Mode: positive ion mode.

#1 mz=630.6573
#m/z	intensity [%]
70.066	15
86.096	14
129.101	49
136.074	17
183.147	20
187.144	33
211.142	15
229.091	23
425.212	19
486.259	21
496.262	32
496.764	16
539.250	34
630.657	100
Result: By mass alone: 86.096 C5H12N+, 70.066 C4H8N+. Commonly read as 86.096 (leucine or isoleucine immonium), 70.066 (proline immonium), though other structures fit. Formula: undetermined. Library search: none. RT = 178 s

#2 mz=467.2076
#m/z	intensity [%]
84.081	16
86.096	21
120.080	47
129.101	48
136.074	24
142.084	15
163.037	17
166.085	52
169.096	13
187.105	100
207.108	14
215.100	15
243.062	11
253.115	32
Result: By mass alone: 86.096 C5H12N+, 84.081 C5H10N+. Commonly read as 86.096 (leucine or isoleucine immonium), 84.081 (lysine or pipecolate immonium), though other structures fit. Formula: undetermined. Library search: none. RT = 179 s

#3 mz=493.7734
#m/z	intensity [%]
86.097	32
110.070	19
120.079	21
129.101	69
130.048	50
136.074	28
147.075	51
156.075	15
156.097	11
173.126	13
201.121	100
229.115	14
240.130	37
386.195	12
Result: By mass alone: 86.097 C5H12N+. Commonly read as 86.097 (leucine or isoleucine immonium), though other structures fit. Formula: undetermined. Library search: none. RT = 180 s

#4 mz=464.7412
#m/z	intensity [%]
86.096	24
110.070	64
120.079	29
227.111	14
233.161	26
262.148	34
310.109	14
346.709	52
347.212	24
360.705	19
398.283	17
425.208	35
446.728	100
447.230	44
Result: By mass alone: 86.096 C5H12N+. Commonly read as 86.096 (leucine or isoleucine immonium), though other structures fit. Formula: undetermined. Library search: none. RT = 186 s

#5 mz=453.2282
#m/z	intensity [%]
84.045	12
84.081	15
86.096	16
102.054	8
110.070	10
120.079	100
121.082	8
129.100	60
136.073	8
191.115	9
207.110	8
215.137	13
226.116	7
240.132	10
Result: By mass alone: 102.054 C4H8NO2+, 86.096 C5H12N+, 84.081 C5H10N+, 84.045 C4H6NO+. Commonly read as 86.096 (leucine or isoleucine immonium), 84.081 (lysine or pipecolate immonium), though other structures fit. Formula: undetermined. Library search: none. RT = 183 s

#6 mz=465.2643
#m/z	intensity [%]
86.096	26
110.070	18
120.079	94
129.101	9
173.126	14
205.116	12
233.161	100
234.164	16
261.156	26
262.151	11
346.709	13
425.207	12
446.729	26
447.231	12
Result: By mass alone: 110.070 C5H8N3+, 86.096 C5H12N+. Commonly read as 110.070 (histidine immonium), 86.096 (leucine or isoleucine immonium), though other structures fit. Formula: undetermined. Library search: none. RT = 185 s

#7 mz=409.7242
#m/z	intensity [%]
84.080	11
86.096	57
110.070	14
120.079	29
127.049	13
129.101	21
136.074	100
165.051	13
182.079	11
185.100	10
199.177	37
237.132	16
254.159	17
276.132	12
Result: By mass alone: 110.070 C5H8N3+, 86.096 C5H12N+, 84.080 C5H10N+. Commonly read as 86.096 (leucine or isoleucine immonium), though other structures fit. Formula: undetermined. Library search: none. RT = 188 s

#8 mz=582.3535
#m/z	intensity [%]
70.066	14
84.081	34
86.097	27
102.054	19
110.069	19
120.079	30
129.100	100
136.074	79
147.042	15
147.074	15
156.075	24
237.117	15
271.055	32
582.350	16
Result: By mass alone: 102.054 C4H8NO2+, 86.097 C5H12N+, 84.081 C5H10N+. Commonly read as 86.097 (leucine or isoleucine immonium), 84.081 (lysine or pipecolate immonium), though other structures fit. Formula: undetermined. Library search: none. RT = 192 s

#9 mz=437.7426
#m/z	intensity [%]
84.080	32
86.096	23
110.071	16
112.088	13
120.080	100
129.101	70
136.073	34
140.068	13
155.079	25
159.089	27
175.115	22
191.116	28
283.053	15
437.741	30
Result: By mass alone: 110.071 C5H8N3+, 86.096 C5H12N+, 84.080 C5H10N+. Commonly read as 110.071 (histidine immonium), 86.096 (leucine or isoleucine immonium), 84.080 (lysine or pipecolate immonium), though other structures fit. Formula: undetermined. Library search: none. RT = 177 s

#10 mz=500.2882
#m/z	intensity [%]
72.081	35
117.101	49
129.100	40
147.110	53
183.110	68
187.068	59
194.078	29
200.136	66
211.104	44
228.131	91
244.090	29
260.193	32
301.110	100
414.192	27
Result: By mass alone: 117.101 C5H13N2O+, 72.081 C4H10N+. Formula: undetermined. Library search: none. RT = 189 s

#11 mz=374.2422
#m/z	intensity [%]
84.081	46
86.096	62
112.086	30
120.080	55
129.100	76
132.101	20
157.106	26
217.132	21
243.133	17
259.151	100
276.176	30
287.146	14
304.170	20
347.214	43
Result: By mass alone: 86.096 C5H12N+, 84.081 C5H10N+. Commonly read as 86.096 (leucine or isoleucine immonium), 84.081 (lysine or pipecolate immonium), though other structures fit. Formula: undetermined. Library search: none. RT = 186 s

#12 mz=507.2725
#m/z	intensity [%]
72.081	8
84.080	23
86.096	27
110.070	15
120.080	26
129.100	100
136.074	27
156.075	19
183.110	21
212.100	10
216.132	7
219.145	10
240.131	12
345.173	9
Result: By mass alone: 86.096 C5H12N+, 84.080 C5H10N+, 72.081 C4H10N+. Commonly read as 86.096 (leucine or isoleucine immonium), 84.080 (lysine or pipecolate immonium), though other structures fit. Formula: undetermined. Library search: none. RT = 185 s

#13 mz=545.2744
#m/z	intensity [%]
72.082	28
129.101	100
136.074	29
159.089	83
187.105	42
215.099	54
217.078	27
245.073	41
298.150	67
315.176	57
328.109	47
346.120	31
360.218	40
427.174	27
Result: By mass alone: 72.082 C4H10N+. Formula: undetermined. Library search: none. RT = 189 s

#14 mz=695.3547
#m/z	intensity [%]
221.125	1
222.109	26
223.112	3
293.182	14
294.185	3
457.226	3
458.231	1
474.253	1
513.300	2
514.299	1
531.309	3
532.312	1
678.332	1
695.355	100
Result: Formula: undetermined. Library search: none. RT = 193 s

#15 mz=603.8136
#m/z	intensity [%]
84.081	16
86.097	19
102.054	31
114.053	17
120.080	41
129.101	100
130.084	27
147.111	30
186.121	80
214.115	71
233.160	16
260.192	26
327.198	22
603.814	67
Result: By mass alone: 102.054 C4H8NO2+, 86.097 C5H12N+, 84.081 C5H10N+. Commonly read as 86.097 (leucine or isoleucine immonium), 84.081 (lysine or pipecolate immonium), though other structures fit. Formula: undetermined. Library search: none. RT = 190 s

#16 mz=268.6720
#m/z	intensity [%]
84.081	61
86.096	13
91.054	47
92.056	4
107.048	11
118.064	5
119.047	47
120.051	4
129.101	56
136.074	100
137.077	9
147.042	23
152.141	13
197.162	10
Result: Formula: undetermined. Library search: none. RT = 188 s

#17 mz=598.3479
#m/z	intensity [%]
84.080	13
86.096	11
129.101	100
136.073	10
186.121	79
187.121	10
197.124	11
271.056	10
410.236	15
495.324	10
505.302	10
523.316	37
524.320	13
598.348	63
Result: Losses from the precursor: C2H5NO2 to 523.316. By mass alone: 86.096 C5H12N+, 84.080 C5H10N+. Formula: undetermined. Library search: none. RT = 187 s

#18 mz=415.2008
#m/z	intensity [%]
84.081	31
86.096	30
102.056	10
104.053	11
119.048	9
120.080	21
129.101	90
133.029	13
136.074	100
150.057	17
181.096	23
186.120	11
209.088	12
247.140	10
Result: By mass alone: 102.056 C4H8NO2+, 86.096 C5H12N+, 84.081 C5H10N+. Commonly read as 86.096 (leucine or isoleucine immonium), 84.081 (lysine or pipecolate immonium), though other structures fit. Formula: undetermined. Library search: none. RT = 182 s

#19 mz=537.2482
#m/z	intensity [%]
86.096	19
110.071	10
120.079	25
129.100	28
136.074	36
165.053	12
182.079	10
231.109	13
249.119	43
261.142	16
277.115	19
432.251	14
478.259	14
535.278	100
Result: By mass alone: 110.071 C5H8N3+, 86.096 C5H12N+. Commonly read as 86.096 (leucine or isoleucine immonium), though other structures fit. Formula: undetermined. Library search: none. RT = 184 s

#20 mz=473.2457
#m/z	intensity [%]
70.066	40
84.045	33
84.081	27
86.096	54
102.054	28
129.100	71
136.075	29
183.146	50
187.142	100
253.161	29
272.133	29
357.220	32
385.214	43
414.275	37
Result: By mass alone: 102.054 C4H8NO2+, 86.096 C5H12N+, 84.081 C5H10N+, 84.045 C4H6NO+, 70.066 C4H8N+. Commonly read as 86.096 (leucine or isoleucine immonium), 84.081 (lysine or pipecolate immonium), 84.045 (glutamate or glutamine fragment), though other structures fit. Formula: undetermined. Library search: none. RT = 178 s

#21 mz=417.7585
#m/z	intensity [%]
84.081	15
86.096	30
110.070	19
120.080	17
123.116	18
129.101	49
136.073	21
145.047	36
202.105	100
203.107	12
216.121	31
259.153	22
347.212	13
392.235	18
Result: By mass alone: 123.116 C9H15+, 86.096 C5H12N+, 84.081 C5H10N+. Commonly read as 86.096 (leucine or isoleucine immonium), 84.081 (lysine or pipecolate immonium), though other structures fit. Formula: undetermined. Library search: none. RT = 177 s

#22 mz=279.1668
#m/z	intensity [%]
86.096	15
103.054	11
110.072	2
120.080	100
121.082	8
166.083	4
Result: By mass alone: 86.096 C5H12N+. Formula: undetermined. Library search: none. RT = 180 s

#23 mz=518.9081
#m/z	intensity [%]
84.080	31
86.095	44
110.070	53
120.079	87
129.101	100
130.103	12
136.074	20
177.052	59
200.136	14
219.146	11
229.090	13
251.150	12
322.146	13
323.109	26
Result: By mass alone: 84.080 C5H10N+. Commonly read as 84.080 (lysine or pipecolate immonium), though other structures fit. Formula: undetermined. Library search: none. RT = 183 s

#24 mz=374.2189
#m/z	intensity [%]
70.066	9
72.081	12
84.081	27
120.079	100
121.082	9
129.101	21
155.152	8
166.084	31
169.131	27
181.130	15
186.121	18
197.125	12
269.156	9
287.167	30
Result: By mass alone: 84.081 C5H10N+, 72.081 C4H10N+, 70.066 C4H8N+. Commonly read as 84.081 (lysine or pipecolate immonium), though other structures fit. Formula: undetermined. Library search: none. RT = 191 s

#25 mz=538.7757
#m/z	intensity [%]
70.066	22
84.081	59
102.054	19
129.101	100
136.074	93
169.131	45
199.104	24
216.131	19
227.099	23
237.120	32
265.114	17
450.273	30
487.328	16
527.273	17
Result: By mass alone: 84.081 C5H10N+, 70.066 C4H8N+. Commonly read as 84.081 (lysine or pipecolate immonium), 70.066 (proline immonium), though other structures fit. Formula: undetermined. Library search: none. RT = 192 s

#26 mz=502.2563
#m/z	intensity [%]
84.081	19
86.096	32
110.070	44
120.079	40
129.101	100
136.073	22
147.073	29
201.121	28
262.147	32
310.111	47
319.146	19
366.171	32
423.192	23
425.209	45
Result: By mass alone: 86.096 C5H12N+, 84.081 C5H10N+. Commonly read as 86.096 (leucine or isoleucine immonium), 84.081 (lysine or pipecolate immonium), though other structures fit. Formula: undetermined. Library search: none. RT = 193 s

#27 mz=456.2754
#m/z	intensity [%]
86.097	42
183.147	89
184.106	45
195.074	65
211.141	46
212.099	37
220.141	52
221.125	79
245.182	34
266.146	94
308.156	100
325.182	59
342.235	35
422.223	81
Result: By mass alone: 86.097 C5H12N+. Commonly read as 86.097 (leucine or isoleucine immonium), though other structures fit. Formula: undetermined. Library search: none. RT = 191 s

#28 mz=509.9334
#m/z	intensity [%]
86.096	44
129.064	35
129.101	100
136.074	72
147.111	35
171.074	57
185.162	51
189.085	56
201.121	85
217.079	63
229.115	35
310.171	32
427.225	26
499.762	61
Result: By mass alone: 86.096 C5H12N+. Commonly read as 86.096 (leucine or isoleucine immonium), though other structures fit. Formula: undetermined. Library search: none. RT = 178 s

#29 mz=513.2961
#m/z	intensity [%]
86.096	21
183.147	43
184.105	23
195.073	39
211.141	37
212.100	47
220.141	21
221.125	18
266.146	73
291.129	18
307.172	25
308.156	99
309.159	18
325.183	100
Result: By mass alone: 86.096 C5H12N+. Commonly read as 86.096 (leucine or isoleucine immonium), though other structures fit. Formula: undetermined. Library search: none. RT = 183 s

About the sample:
Organism: Solanum tuberosum
Mass spectrometer: maXis
Preparation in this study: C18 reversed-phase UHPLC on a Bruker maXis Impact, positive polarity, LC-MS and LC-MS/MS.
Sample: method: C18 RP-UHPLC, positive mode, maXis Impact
Data set: Food potato 2018
